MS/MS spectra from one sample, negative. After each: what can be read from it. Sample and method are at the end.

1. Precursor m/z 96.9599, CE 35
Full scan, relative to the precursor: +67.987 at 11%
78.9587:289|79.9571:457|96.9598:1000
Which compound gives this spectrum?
Ion formula HO4S-; adduct and structure open. May be an in-source fragment. (p = 0.93). Elutes at 2.7 min.

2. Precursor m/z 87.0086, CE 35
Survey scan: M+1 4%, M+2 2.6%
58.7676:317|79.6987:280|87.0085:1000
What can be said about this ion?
Ion formula C3H3O3-; adduct and structure open. May be an in-source fragment. Elutes at 2.7 min.

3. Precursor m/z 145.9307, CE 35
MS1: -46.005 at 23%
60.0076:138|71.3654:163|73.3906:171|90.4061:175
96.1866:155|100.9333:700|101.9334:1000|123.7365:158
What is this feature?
Likely inorganic or metal-containing ion. This scan alone may not settle the call. (p = 0.78). Elutes at 2.7 min.

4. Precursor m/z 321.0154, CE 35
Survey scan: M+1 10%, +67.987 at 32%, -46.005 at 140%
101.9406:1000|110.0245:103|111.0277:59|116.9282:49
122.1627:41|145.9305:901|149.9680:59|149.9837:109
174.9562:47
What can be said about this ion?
Likely inorganic or metal-containing ion. (p = 0.80). Elutes at 2.7 min.

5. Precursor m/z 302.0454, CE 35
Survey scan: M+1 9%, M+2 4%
57.9754:1000 CNS-
Identity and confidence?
Tentative composition C10H12N3O6S-. This scan alone may not settle the call. (p = 0.69). Elutes at 2.7 min.

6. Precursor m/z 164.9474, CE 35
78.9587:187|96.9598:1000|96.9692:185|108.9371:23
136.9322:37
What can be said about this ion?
Likely inorganic or metal-containing ion. (p = 0.80) The spectrum may be mixed. Elutes at 2.7 min.

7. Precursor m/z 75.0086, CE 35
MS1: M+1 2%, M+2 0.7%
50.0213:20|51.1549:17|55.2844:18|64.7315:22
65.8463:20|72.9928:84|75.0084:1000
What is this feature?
Ion formula C2H3O3-; adduct and structure open. May be an in-source fragment. Elutes at 2.8 min.

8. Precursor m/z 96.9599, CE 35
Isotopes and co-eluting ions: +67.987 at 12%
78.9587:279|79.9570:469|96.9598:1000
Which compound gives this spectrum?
Tentative composition HO4S-. May be an in-source fragment. (p = 0.89). Elutes at 2.8 min.

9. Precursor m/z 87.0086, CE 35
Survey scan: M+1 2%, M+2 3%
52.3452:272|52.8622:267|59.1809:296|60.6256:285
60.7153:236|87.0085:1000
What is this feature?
Ion formula C3H3O3-; adduct and structure open. May be an in-source fragment. Much of the strong signal is not assigned to this ion. Elutes at 2.8 min.

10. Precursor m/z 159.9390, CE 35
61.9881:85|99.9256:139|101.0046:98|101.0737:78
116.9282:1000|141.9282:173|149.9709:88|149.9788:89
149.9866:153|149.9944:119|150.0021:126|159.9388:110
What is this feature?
Likely inorganic or metal-containing ion. (p = 0.80). Elutes at 2.8 min.

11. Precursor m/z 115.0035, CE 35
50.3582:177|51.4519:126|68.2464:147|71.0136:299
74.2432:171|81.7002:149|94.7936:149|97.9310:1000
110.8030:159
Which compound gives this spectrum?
Ion formula C4H3O4-; adduct and structure open. May be an in-source fragment. Much of the strong signal is not assigned to this ion. The spectrum may be mixed. Elutes at 2.8 min.

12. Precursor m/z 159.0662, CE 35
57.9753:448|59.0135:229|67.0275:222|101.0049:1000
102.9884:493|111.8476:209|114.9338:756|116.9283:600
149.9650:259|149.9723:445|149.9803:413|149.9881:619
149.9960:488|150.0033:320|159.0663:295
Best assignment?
Tentative composition C7H11O4-. This scan alone may not settle the call. Much of the strong signal is not assigned to this ion. The spectrum may be mixed. Elutes at 2.9 min.

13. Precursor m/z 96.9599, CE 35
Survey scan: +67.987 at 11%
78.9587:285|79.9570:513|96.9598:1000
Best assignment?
Ion formula HO4S-; adduct and structure open. May be an in-source fragment. (p = 0.98). Elutes at 2.9 min.

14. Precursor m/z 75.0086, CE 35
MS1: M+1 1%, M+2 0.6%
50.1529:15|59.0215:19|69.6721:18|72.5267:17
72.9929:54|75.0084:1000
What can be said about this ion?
Ion formula C2H3O3-; adduct and structure open. This scan alone may not settle the call. Elutes at 2.9 min.

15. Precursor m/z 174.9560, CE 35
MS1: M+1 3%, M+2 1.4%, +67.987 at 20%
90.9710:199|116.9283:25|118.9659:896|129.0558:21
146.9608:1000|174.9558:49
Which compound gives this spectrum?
Likely calcium adduct ion: CaC3H3O6-. (p = 0.89). Elutes at 2.9 min.

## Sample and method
Source: Homo sapiens
Acquired on: Thermo Fusion Tribrid Orbitrap
Sample: clinical group: ulcerative colitis; material: colon biopsy; treatment: after FMT-AID; sample source: Biopsy; factor: Post-FMT
Data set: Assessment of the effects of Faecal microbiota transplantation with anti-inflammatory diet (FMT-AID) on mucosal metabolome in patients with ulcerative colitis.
